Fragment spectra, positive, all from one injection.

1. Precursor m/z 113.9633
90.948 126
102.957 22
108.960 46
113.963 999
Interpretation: Likely iron adduct ion: FeC2H4NO+. This scan alone may not settle the call. Eluted at 10.0 min.

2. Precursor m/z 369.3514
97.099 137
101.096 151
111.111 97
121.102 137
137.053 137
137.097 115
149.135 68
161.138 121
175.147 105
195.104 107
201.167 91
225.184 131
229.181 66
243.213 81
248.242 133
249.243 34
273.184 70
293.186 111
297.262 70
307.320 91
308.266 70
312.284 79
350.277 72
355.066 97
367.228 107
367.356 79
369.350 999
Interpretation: Best ion formula, uncertain: C27H45+. This scan alone may not settle the call. Eluted at 9.0 min.

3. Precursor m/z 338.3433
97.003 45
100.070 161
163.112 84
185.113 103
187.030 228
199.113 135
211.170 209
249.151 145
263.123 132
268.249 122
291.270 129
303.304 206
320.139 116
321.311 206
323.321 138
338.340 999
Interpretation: The ion is C22H44NO+. This scan alone may not settle the call. Eluted at 9.8 min.

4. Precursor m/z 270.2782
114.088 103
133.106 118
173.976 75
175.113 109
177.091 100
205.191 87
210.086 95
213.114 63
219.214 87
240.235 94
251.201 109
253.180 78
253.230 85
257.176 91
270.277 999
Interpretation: Best ion formula, uncertain: C17H36NO+. This scan alone may not settle the call. Eluted at 9.8 min.

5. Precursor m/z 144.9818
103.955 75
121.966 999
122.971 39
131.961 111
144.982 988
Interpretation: Reads as inorganic or metal-containing ion. Eluted at 9.9 min.

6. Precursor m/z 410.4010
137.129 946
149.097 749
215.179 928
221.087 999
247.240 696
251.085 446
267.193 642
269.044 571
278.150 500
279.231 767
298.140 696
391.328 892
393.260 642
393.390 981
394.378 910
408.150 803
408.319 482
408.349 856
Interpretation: Best ion formula, uncertain: C26H52NO2+. This scan alone may not settle the call. Eluted at 8.7 min.

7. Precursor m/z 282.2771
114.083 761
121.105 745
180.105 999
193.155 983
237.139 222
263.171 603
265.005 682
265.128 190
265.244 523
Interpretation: Best ion formula, uncertain: C18H36NO+. This scan alone may not settle the call. Eluted at 9.8 min.

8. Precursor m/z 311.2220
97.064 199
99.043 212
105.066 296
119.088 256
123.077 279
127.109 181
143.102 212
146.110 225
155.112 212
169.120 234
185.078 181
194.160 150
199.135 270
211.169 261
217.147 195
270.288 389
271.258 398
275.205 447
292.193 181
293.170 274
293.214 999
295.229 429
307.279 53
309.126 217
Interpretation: Best ion formula, uncertain: C18H31O4+. This scan alone may not settle the call. Some main peaks are unassigned, so the spectrum may be mixed. Eluted at 9.4 min.

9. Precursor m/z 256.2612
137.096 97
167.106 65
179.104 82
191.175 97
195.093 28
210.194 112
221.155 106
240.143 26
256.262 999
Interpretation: Best ion formula, uncertain: C16H34NO+. This scan alone may not settle the call. Eluted at 9.4 min.

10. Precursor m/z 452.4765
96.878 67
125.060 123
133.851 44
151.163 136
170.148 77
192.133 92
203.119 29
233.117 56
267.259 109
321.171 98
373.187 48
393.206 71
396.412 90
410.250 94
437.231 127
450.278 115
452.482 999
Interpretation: Mass differences fit C4H8 to 396.412. Low-mass fragments fit 125.060 C7H9O2+. Eluted at 9.8 min.

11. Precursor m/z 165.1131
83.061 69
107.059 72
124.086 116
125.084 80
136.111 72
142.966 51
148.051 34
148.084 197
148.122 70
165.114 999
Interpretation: Best ion formula, uncertain: C8H13N4+. This scan alone may not settle the call. Eluted at 9.9 min.

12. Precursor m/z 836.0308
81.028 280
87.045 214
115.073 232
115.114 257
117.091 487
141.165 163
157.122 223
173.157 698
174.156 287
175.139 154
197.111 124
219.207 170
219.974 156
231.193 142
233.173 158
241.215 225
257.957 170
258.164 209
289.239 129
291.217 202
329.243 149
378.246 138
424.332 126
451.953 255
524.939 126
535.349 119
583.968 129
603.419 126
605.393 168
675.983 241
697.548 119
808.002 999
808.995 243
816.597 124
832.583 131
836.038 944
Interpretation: Mass differences fit C2H4 to 808.002. Low-mass fragments fit 87.045 C4H7O2+. Eluted at 9.0 min.

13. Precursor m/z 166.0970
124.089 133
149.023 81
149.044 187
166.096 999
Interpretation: Best ion formula, uncertain: C8H12N3O+. This scan alone may not settle the call. Eluted at 8.8 min.

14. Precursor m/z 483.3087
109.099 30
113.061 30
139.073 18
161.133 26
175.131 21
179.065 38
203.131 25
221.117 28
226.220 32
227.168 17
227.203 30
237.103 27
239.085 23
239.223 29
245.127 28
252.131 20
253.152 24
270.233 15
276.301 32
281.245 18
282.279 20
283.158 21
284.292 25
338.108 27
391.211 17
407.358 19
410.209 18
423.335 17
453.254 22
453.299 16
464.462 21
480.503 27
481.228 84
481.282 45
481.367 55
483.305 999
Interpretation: Best ion formula, uncertain: C30H43O5+. The call may need more than this one scan. Eluted at 8.6 min.

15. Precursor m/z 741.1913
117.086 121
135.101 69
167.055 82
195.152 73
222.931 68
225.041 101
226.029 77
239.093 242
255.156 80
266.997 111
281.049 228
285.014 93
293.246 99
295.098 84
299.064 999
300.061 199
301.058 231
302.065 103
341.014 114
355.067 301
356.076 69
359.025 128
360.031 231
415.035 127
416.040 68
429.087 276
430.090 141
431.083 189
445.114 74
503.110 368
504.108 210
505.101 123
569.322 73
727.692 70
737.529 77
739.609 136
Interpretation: Low-mass fragments fit 135.101 C6H15O3+. Eluted at 9.1 min.

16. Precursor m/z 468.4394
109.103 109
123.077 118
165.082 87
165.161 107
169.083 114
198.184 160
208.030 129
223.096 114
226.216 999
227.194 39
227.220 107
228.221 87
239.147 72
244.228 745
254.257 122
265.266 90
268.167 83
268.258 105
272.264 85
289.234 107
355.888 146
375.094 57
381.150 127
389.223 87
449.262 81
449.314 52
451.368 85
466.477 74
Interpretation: Best ion formula, uncertain: C29H58NO3+. Eluted at 9.4 min.
Peak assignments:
198.184 C12H24NO+
226.216 C14H28NO+
244.228 C14H30NO2+

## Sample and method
Organism: Homo sapiens
MS platform: maXis
Preparation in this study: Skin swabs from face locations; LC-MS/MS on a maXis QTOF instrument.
Material: facial skin swab
Treatment: Colgate facial cleanser
Time: day 1, 4 hours after first use
Project: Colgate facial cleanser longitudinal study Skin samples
Keywords: Facial cleanser, skin, temporal
MassIVE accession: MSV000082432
